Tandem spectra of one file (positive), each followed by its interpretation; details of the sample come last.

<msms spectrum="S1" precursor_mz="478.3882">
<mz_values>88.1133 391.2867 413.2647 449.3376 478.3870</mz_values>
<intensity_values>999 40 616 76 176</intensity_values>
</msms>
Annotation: Ion formula probably C29H52NO4+. A better scan would help confirm this. Retention 8.0 min.

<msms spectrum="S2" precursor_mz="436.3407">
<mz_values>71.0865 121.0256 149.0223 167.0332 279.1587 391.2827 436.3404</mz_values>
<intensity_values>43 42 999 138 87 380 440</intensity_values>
<annotation>"" "" "C8H5O3+" "C8H7O4+" "C16H23O4+" "" "C26H46NO4+ precursor"</annotation>
</msms>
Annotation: C26H46NO4+; most likely C26H42O4 as [M+NH4]+. No structure assigned. Likely class: Benzene and substituted derivatives. A better scan would help confirm this. Retention 8.1 min.
Chance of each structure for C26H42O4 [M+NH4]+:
- Dinonyl phthalate, CCCCCCCCCOC(=O)c1ccccc1C(=O)OCCCCCCCCC (0.10)
- Octyl decyl phthalate, CCCCCCCCCCOC(=O)c1ccccc1C(=O)OCCCCCCCC (0.05)
- 1-O-heptyl 2-O-undecyl benzene-1,2-dicarboxylate, CCCCCCCCCCCOC(=O)c1ccccc1C(=O)OCCCCCCC (0.03)
- bis(2-ethylheptyl) benzene-1,2-dicarboxylate, CCCCCC(CC)COC(=O)c1ccccc1C(=O)OCC(CC)CCCCC (0.03)
- not listed (0.79)

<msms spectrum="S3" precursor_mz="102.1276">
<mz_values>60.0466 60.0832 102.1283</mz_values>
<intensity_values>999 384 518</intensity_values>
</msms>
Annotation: Ion formula probably C6H16N+. Some main peaks are unassigned, so the spectrum may be mixed. Retention 7.8 min.

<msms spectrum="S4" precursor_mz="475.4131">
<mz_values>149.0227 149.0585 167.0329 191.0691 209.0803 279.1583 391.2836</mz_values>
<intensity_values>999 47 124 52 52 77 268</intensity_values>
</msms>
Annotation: C31H55O3+; most likely C31H54O3 as [M+H]+. No structure assigned. Retention 8.2 min.

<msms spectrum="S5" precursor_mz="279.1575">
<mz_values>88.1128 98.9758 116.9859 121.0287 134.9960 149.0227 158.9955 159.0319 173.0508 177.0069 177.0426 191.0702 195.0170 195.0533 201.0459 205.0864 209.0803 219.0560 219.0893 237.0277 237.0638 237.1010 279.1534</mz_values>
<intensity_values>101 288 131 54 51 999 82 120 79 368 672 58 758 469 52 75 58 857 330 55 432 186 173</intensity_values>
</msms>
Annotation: C16H23O4+; most likely C16H22O4 as [M+H]+. No structure assigned. Some main peaks are unassigned, so the spectrum may be mixed. Retention 8.0 min.

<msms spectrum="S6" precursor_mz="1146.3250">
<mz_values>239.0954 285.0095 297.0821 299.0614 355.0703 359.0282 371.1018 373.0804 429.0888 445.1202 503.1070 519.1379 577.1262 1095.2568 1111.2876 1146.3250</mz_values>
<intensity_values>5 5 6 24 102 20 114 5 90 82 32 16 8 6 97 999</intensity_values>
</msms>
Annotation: Likely siloxane background ion. Retention 8.0 min.

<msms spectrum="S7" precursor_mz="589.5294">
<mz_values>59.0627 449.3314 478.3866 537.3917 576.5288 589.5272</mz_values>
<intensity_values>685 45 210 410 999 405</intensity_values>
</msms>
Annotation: The ion is C37H69N2O3+. Another ion of the same compound would help confirm this. Some main peaks are unassigned, so the spectrum may be mixed. Retention 8.2 min.

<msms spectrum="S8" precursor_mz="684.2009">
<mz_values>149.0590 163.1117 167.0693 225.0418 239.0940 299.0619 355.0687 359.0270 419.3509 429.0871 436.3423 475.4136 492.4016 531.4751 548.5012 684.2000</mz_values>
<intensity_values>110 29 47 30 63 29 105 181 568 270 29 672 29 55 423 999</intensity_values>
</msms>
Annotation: Likely siloxane background ion. A better scan would help confirm this. Retention 8.1 min.

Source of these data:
Run type: pooled QC
Project: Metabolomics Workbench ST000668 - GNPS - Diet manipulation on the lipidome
